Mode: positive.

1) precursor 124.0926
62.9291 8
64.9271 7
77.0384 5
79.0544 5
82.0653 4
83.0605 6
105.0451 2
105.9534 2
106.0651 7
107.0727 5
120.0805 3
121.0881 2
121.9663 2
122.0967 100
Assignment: No confident formula. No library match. tR 1573 s.

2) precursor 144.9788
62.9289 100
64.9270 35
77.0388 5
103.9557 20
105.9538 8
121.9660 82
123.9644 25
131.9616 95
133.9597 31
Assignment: Likely inorganic or metal-containing ion. tR 1577 s.

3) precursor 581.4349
81.0698 39 C6H9+
91.0547 38 C7H7+
93.0700 33 C7H9+
95.0857 67 C7H11+
105.0701 63 C8H9+
107.0858 36 C8H11+
109.1012 32 C8H13+
119.0856 100 C9H11+
121.1012 50 C9H13+
123.1170 32 C9H15+
133.1015 49 C10H13+
145.1015 40 C11H13+
147.1172 32 C11H15+
157.1010 40 C12H13+
159.1173 28 C12H15+
177.1640 51 C13H21+
201.1642 41 C15H21+
203.1793 29 C15H23+
Assignment: Tentative composition C41H57O2+. tR 1587 s.

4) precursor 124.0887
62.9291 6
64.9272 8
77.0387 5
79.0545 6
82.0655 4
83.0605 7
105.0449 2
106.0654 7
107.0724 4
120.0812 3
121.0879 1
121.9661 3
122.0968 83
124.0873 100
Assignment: Fragments with one fitting formula: 83.0605 C4H7N2+, 79.0545 C6H7+, 77.0387 C6H5+. No confident formula. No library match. tR 1589 s.

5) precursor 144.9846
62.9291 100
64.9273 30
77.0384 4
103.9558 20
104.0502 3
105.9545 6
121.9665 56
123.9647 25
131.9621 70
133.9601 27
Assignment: Likely inorganic or metal-containing ion. tR 1590 s.

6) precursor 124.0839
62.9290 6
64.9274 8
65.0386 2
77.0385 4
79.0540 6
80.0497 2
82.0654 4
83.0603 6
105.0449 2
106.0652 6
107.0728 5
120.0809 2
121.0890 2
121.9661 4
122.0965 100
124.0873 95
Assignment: No confident formula. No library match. tR 1593 s.

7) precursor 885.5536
444.2303 13
459.2174 15
460.2251 14 C27H30N3O4+
461.2315 11
475.2130 19
476.2195 13 C27H30N3O5+
503.2443 32
504.2487 12
531.2391 12 C33H31N4O3+
575.2657 21 C35H35N4O4+
591.2601 100 C35H35N4O5+
592.2629 35
609.2704 52 C35H37N4O6+
610.2742 22
817.6320 21
818.6359 12
867.5425 15 C55H71N4O5+
885.5535 26 precursor
Assignment: C55H73N4O6+; most likely C55H72N4O6 as [M+H]+. No structure assigned. Likely class: Tetrapyrroles and derivatives. tR 1596 s.

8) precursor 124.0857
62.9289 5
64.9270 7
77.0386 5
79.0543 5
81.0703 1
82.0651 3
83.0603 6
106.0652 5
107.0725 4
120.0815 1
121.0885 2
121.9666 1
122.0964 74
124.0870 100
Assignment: Fragments with one fitting formula: 83.0603 C4H7N2+, 79.0543 C6H7+, 77.0386 C6H5+. No confident formula. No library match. tR 1603 s.

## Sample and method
Sample origin: Pseudo-nitzschia multistriata
Instrument: Bruker Daltonics maXis series
This injection: material: cell pellet endo-metabolites; medium: artificial sea water
Data set: MetaboLights MTBLS1714 - GNPS A metabolomics exploration of the sexual phase in the marine diatom Pseudo-nitzschia multistriata
